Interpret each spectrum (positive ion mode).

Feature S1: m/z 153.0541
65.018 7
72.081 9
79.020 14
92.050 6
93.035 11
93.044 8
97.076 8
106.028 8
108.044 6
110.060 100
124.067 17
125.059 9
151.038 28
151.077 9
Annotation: Best ion formula, uncertain: C8H9O3+. Much of the strong signal is not assigned to this ion. Elutes at 301 s.

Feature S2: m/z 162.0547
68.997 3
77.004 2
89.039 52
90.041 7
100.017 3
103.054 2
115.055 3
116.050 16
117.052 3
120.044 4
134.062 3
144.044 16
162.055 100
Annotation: Tentatively 2,4-Quinolinediol, Oc1cc(O)c2ccccc2n1 or a related isomer (C9H7NO2, [M+H]+). Class: Quinolines and derivatives. Elutes at 316 s.
Candidates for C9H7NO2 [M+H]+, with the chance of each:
2,4-Quinolinediol, Oc1cc(O)c2ccccc2n1 30%
2,8-Quinolinediol, O=c1ccc2cccc(O)c2[nH]1 4%
other 66%
Fragment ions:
162.055 = precursor
144.044 = C9H6NO+ (loss of H2O)
120.044 = C7H6NO+ (loss of C2H2O)
116.050 = C8H6N+ (loss of CH2O2)
103.054 = C8H7+ (loss of CHNO2)
89.039 = C7H5+ (loss of C2H3NO2)
68.997 = C3HO2+ (loss of C6H7N)

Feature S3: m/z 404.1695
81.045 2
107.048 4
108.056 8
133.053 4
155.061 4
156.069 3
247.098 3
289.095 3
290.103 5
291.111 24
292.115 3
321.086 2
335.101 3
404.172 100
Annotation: By mass alone: 81.045 C4H5N2+. Formula candidates: C22H22N5O3+ (score 0.09, explains 95%). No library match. Elutes at 314 s.

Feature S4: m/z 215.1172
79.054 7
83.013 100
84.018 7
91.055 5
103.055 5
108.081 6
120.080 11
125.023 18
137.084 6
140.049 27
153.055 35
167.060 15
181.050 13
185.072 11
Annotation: Best ion formula, uncertain: C13H15N2O+. Possibly formed in the source. Much of the strong signal is not assigned to this ion. Elutes at 306 s.

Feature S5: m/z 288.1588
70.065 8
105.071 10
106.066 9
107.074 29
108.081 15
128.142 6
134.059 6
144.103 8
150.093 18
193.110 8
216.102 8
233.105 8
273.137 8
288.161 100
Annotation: Likely formula C17H21NO3 ([M+H]+, ion C17H22NO3+). Elutes at 310 s.
Fragment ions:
288.161 = precursor
273.137 = C16H19NO3+•
233.105 = C13H15NO3+•
216.102 = C13H14NO2+ (loss of C4H8O)
193.110 = C11H15NO2+•
144.103 = C7H14NO2+ (loss of C10H8O)
134.059 = C8H8NO+ (loss of C9H14O2)
108.081 = C7H10N+ (loss of C10H12O3)
107.074 = C7H9N+•
105.071 = C8H9+ (loss of C9H13NO3)
70.065 = C4H8N+

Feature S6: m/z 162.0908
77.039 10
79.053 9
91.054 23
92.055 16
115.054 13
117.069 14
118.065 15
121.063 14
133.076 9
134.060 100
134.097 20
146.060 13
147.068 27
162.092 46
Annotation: Likely formula C10H11NO ([M+H]+, ion C10H12NO+). Elutes at 301 s.
Fragment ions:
162.092 = precursor
147.068 = C9H9NO+•
146.060 = C9H8NO+ (loss of CH4)
134.097 = C9H12N+ (loss of CO)
134.060 = C8H8NO+ (loss of C2H4)
118.065 = C8H8N+ (loss of C2H4O)
117.069 = C9H9+ (loss of CH3NO)
115.054 = C9H7+ (loss of CH5NO)
91.054 = C7H7+ (loss of C3H5NO)
77.039 = C6H5+ (loss of C4H7NO)

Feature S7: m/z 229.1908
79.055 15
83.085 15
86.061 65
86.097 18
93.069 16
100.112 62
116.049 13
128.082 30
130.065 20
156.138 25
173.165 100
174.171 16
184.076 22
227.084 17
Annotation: Likely formula C12H24N2O2 ([M+H]+, ion C12H25N2O2+). Elutes at 310 s.
Candidates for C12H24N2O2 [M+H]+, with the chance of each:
N-[6-(propanoylamino)hexyl]propanamide, CCC(=O)NCCCCCCNC(=O)CC 29%
N-[3,3-dimethyl-2-(propanoylamino)butyl]propanamide, CCC(=O)NCC(NC(=O)CC)C(C)(C)C 3%
other 68%
Fragment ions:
173.165 = C9H21N2O+ (loss of C3H4O)
156.138 = C9H18NO+ (loss of C3H7NO)
100.112 = C6H14N+ (loss of C6H11NO2)
93.069 = C7H9+ (loss of C5H16N2O2)
86.097 = C5H12N+ (loss of C7H13NO2)
86.061 = C4H8NO+ (loss of C8H17NO)
83.085 = C6H11+ (loss of C6H14N2O2)
79.055 = C6H7+ (loss of C6H18N2O2)

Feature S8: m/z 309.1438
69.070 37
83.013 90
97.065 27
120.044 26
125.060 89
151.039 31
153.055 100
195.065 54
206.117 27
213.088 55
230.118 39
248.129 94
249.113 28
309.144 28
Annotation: Formula candidates: C15H21N2O5+ (score 0.59, explains 93%). Top candidate: [M+H]+ of C15H20N2O5. Under C15H21N2O5+: fragments: 249.113 C14H17O4+, 248.129 C14H18NO3+, 230.118 C14H16NO2+, 213.088 C9H13N2O4+, 206.117 C12H16NO2+, 195.065 C10H11O4+, 153.055 C8H9O3+, 151.039 C8H7O3+, 125.060 C7H9O2+, 120.044 C7H6NO+, 97.065 C6H9O+, 83.013 C4H3O2+, 69.070 C5H9+. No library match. Elutes at 295 s.

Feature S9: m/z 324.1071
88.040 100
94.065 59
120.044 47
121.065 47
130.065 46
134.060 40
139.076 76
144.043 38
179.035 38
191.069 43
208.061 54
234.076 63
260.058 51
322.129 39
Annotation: Best ion formula, uncertain: C15H18NO7+. Elutes at 303 s.
Fragment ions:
234.076 = C12H12NO4+ (loss of C3H6O3)
208.061 = C10H10NO4+ (loss of C5H8O3)
179.035 = C9H7O4+ (loss of C6H11NO3)
139.076 = C8H11O2+ (loss of C7H7NO5)
134.060 = C8H8NO+ (loss of C7H10O6)
130.065 = C9H8N+ (loss of C6H10O7)
121.065 = C8H9O+
120.044 = C7H6NO+
94.065 = C6H8N+
88.040 = C3H6NO2+

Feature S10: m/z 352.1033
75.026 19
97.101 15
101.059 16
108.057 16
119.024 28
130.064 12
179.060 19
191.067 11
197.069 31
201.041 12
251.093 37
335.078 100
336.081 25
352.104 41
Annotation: Neutral losses: NH3 to 335.078. By mass alone: 97.101 C7H13+. No formula scored well. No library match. Elutes at 298 s.

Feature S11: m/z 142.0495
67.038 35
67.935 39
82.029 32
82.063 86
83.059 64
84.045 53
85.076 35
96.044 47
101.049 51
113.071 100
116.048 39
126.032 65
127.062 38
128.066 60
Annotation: Likely formula C6H7NO3 ([M+H]+, ion C6H8NO3+). Much of the strong signal is not assigned to this ion. Elutes at 295 s.

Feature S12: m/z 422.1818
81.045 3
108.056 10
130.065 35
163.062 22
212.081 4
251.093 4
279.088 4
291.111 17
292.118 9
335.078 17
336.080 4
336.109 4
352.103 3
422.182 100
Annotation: By mass alone: 130.065 C9H8N+, 81.045 C4H5N2+. No formula scored well. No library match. Elutes at 296 s.

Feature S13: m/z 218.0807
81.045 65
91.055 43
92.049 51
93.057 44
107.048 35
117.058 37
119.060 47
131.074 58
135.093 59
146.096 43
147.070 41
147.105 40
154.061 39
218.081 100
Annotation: Best ion formula, uncertain: C12H12NO3+. Elutes at 301 s.

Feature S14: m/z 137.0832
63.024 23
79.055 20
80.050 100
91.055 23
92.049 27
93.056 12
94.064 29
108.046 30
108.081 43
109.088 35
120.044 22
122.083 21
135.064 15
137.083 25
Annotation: Neutral losses: CO to 109.088. By mass alone: 108.081 C7H10N+, 92.049 C6H6N+, 91.055 C7H7+, 80.050 C5H6N+, 79.055 C6H7+. No formula scored well. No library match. Elutes at 311 s.

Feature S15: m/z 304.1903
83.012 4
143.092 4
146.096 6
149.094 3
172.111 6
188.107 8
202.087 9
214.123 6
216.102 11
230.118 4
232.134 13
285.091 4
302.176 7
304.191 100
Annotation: Best ion formula, uncertain: C18H26NO3+. Elutes at 293 s.
Fragment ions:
304.191 = precursor
232.134 = C14H18NO2+ (loss of C4H8O)
230.118 = C14H16NO2+ (loss of C4H10O)
216.102 = C13H14NO2+ (loss of C5H12O)
214.123 = C14H16NO+ (loss of C4H10O2)
202.087 = C12H12NO2+ (loss of C6H14O)
188.107 = C12H14NO+ (loss of C6H12O2)
172.111 = C12H14N+ (loss of C6H12O3)
146.096 = C10H12N+ (loss of C8H14O3)
83.012 = C4H3O2+

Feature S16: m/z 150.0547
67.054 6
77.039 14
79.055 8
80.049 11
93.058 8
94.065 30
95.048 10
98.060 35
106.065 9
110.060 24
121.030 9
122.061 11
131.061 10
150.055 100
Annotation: The ion is C8H8NO2+. Elutes at 305 s.
Candidates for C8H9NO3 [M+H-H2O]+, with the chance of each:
2-Amino-3-methoxybenzoic acid, COc1cccc(C(=O)O)c1N 10%
other 90%
Fragment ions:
150.055 = precursor
106.065 = C7H8N+ (loss of CO2)
94.065 = C6H8N+ (loss of C2O2)
93.058 = C6H7N+•
80.049 = C5H6N+ (loss of C3H2O2)
79.055 = C6H7+ (loss of C2HNO2)
77.039 = C6H5+ (loss of C2H3NO2)
67.054 = C5H7+ (loss of C3HNO2)

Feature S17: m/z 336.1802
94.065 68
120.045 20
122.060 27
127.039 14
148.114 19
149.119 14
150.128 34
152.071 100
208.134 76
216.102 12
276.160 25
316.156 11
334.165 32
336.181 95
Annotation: Likely formula C18H25NO5 ([M+H]+, ion C18H26NO5+). Elutes at 314 s.
Fragment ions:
336.181 = precursor
276.160 = C16H22NO3+ (loss of C2H4O2)
216.102 = C13H14NO2+ (loss of C5H12O3)
208.134 = C12H18NO2+ (loss of C6H8O3)
152.071 = C8H10NO2+ (loss of C10H16O3)
150.128 = C10H16N+ (loss of C8H10O5)
127.039 = C6H7O3+
122.060 = C7H8NO+
120.045 = C7H6NO+
94.065 = C6H8N+

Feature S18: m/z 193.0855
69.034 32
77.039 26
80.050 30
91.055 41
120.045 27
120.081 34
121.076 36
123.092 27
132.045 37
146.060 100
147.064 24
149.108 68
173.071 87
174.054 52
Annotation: By mass alone: 123.092 C7H11N2+, 121.076 C7H9N2+, 120.081 C8H10N+, 91.055 C7H7+, 77.039 C6H5+, 69.034 C4H5O+. No formula scored well. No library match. Elutes at 298 s.

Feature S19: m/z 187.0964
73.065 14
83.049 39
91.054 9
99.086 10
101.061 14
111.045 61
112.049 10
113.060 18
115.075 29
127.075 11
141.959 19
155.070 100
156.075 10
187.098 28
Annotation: Likely formula C9H14O4 ([M+H]+, ion C9H15O4+). Elutes at 312 s.
Fragment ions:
187.098 = precursor
155.070 = C8H11O3+ (loss of CH4O)
127.075 = C7H11O2+ (loss of C2H4O2)
115.075 = C6H11O2+ (loss of C3H4O2)
113.060 = C6H9O2+ (loss of C3H6O2)
111.045 = C6H7O2+ (loss of C3H8O2)
101.061 = C5H9O2+ (loss of C4H6O2)
91.054 = C7H7+ (loss of C2H8O4)
83.049 = C5H7O+ (loss of C4H8O3)
73.065 = C4H9O+ (loss of C5H6O3)

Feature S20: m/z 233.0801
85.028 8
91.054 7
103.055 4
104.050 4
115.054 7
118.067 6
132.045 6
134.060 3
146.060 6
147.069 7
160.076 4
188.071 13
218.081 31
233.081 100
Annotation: Best ion formula, uncertain: C13H13O4+. This spectrum alone may not be enough to confirm it. Elutes at 300 s.

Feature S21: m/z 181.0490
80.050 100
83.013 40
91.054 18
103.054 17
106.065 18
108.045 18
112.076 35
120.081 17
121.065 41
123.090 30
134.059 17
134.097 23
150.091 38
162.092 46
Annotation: By mass alone: 121.065 C8H9O+, 108.045 C6H6NO+, 103.054 C8H7+, 91.054 C7H7+, 83.013 C4H3O2+. No formula scored well. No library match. Elutes at 300 s.

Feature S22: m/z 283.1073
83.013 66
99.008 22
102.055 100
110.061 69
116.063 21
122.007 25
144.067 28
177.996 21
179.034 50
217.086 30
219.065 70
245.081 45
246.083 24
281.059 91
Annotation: By mass alone: 110.061 C6H8NO+, 102.055 C4H8NO2+, 99.008 C4H3O3+, 83.013 C4H3O2+. No formula scored well. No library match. Elutes at 293 s.

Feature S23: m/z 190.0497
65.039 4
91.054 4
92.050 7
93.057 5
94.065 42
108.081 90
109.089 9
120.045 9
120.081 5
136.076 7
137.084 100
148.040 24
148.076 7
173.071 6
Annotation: Neutral losses: C2H2O to 148.040. By mass alone: 94.065 C6H8N+, 92.050 C6H6N+. No formula scored well. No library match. Elutes at 316 s.

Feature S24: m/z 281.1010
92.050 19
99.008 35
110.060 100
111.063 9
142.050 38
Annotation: By mass alone: 142.050 C6H8NO3+, 99.008 C4H3O3+, 92.050 C6H6N+. No formula scored well. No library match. Elutes at 296 s.

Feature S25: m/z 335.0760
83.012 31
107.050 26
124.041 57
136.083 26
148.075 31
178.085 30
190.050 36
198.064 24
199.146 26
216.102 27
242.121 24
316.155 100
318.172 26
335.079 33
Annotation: By mass alone: 107.050 C7H7O+, 83.012 C4H3O2+. No formula scored well. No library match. Elutes at 302 s.

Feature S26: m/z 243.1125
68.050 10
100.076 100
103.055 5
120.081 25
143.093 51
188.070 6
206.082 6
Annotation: Best ion formula, uncertain: C14H15N2O2+. Elutes at 308 s.
Fragment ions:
188.070 = C11H10NO2+ (loss of C3H5N)
120.081 = C8H10N+ (loss of C6H5NO2)
103.055 = C8H7+ (loss of C6H8N2O2)
100.076 = C5H10NO+ (loss of C9H5NO)
68.050 = C4H6N+ (loss of C10H9NO2)

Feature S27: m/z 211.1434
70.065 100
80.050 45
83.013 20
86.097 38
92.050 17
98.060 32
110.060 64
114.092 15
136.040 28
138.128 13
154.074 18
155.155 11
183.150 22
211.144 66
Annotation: [M+H]+ of C11H18N2O2; probably Cyclo(proline-leucine), CC(C)CC1NC(=O)C2CCCN2C1=O or a near isomer. Class: Carboxylic acids and derivatives. Elutes at 297 s.
Candidates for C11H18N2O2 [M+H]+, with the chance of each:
Cyclo(proline-leucine), CC(C)CC1NC(=O)C2CCCN2C1=O 77%
CC(C)CC1C(=O)NC2CCCN2C1=O 8%
other 15%
Fragment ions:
211.144 = precursor
183.150 = C10H19N2O+ (loss of CO)
155.155 = C9H19N2+ (loss of C2O2)
154.074 = C7H10N2O2+•
138.128 = C9H16N+ (loss of C2H3NO2)
114.092 = C6H12NO+ (loss of C5H7NO)
110.060 = C6H8NO+ (loss of C5H11NO)
98.060 = C5H8NO+ (loss of C6H11NO)
92.050 = C6H6N+ (loss of C5H13NO2)
86.097 = C5H12N+ (loss of C6H7NO2)
83.013 = C4H3O2+ (loss of C7H16N2)
80.050 = C5H6N+ (loss of C6H13NO2)
70.065 = C4H8N+ (loss of C7H11NO2)

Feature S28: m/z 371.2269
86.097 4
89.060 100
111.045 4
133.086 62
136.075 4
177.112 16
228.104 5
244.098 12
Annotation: Best ion formula, uncertain: C17H31N4O5+. This spectrum alone may not be enough to confirm it. Elutes at 292 s.
Fragment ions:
136.075 = C8H10NO+
86.097 = C5H12N+

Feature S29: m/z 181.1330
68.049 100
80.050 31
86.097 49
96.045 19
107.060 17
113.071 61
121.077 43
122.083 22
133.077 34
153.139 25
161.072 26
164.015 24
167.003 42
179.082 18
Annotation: Likely formula C10H16N2O ([M+H]+, ion C10H17N2O+). Elutes at 314 s.
Fragment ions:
153.139 = C9H17N2+ (loss of CO)
133.077 = C8H9N2+ (loss of C2H8O)
121.077 = C7H9N2+ (loss of C3H8O)
113.071 = C5H9N2O+ (loss of C5H8)
107.060 = C6H7N2+ (loss of C4H10O)
96.045 = C5H6NO+ (loss of C5H11N)
86.097 = C5H12N+ (loss of C5H5NO)
80.050 = C5H6N+ (loss of C5H11NO)
68.049 = C4H6N+ (loss of C6H11NO)

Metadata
Sample origin: Penicillium chrysogenum
Instrument: impact II
Preparation in this study: Fungal extracts analyzed on a Bruker Impact II QTOF mass spectrometer.
Run details: material: fungal extract
Study: Set of Amazonian fungal strains part 3
MassIVE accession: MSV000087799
